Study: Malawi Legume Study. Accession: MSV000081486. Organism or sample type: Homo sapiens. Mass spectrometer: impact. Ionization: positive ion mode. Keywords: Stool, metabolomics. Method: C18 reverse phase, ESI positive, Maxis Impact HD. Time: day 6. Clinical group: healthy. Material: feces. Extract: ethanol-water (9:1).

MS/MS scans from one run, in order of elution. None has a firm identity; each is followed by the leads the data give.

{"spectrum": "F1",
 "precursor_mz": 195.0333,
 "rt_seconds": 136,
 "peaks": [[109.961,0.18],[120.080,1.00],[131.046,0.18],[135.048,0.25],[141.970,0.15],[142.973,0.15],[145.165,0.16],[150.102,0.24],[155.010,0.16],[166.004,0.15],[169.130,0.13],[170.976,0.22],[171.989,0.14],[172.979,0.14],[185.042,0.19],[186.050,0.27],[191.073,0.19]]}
Unassigned.

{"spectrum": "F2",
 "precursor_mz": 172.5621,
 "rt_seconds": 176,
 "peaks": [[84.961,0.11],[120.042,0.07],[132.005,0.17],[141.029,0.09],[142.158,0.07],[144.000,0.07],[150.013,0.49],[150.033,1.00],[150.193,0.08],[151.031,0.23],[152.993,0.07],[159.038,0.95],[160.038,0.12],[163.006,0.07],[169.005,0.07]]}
No annotation.

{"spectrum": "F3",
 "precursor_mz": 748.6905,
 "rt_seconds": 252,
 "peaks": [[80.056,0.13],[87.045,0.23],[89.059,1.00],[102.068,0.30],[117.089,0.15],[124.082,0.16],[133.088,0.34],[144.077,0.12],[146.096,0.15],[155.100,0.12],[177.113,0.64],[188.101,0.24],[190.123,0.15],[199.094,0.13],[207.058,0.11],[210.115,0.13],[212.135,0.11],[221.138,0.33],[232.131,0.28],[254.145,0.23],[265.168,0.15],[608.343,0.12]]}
By mass alone: 146.096 C10H12N+.

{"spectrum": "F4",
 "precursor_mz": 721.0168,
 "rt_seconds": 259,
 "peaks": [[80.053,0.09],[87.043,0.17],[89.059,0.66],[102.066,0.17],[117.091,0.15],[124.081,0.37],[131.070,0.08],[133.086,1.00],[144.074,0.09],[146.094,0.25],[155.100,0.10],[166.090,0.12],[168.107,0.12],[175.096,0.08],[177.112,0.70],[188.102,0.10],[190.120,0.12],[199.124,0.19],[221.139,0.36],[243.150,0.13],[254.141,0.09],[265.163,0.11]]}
By mass alone: 133.086 C6H13O3+, 117.091 C6H13O2+, 89.059 C4H9O2+, 87.043 C4H7O2+. Commonly read as 133.086 (polyethylene glycol unit), 89.059 (polyethylene glycol unit), though other structures fit.

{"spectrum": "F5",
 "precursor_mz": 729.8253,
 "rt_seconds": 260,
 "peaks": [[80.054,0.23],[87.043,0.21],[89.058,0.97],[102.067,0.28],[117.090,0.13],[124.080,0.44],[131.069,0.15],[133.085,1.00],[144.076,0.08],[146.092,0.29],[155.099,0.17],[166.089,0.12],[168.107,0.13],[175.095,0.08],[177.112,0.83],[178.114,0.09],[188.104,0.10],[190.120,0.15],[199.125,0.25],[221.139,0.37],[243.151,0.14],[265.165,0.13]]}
By mass alone: 146.092 C5H12N3O2+, 144.076 C5H10N3O2+.

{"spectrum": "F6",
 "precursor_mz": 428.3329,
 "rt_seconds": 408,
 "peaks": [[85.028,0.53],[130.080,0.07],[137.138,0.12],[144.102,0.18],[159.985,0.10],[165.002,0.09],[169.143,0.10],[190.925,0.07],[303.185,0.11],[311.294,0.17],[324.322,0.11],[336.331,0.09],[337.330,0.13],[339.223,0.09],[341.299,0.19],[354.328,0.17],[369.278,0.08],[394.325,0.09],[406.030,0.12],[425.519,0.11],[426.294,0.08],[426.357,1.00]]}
By mass alone: 144.102 C7H14NO2+, 85.028 C4H5O2+.

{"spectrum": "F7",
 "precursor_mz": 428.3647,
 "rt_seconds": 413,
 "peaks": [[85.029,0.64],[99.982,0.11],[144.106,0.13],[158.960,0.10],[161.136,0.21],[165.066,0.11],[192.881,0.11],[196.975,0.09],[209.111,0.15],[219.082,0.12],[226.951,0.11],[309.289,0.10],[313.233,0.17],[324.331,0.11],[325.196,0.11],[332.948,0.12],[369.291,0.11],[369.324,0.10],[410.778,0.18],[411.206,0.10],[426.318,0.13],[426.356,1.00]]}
Neutral losses: C3H9N to 369.291. By mass alone: 85.029 C4H5O2+.
